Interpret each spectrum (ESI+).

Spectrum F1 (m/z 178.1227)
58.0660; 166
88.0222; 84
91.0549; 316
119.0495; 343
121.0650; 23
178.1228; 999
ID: Fragments with one fitting formula: 121.0650 C8H9O+, 91.0549 C7H7+. Retention 3.0 min.

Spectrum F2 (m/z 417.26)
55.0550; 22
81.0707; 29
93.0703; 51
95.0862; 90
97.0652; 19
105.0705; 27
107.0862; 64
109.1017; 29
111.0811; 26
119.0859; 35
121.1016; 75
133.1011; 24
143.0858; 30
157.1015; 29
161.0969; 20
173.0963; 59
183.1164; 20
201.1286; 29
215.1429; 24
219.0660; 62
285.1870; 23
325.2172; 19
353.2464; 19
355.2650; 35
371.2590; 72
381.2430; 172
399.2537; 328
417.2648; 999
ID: Fragments with one fitting formula: 157.1015 C12H13+, 143.0858 C11H11+, 133.1011 C10H13+, 121.1016 C9H13+, 119.0859 C9H11+, 111.0811 C7H11O+, 109.1017 C8H13+, 107.0862 C8H11+, 105.0705 C8H9+, 97.0652 C6H9O+, 95.0862 C7H11+, 93.0703 C7H9+. Retention 3.0 min.

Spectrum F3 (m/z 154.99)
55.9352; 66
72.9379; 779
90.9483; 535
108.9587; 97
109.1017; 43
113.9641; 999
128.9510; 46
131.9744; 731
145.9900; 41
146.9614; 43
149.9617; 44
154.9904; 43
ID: Reads as inorganic or metal-containing ion. (p = 0.80). Retention 3.1 min.

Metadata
Sample origin: Botrytis cinerea
Acquired on: Q Exactive Plus
Preparation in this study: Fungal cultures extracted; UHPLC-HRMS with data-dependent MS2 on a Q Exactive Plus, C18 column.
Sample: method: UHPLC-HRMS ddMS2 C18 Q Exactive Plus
Title: environmental fungi dataset 01
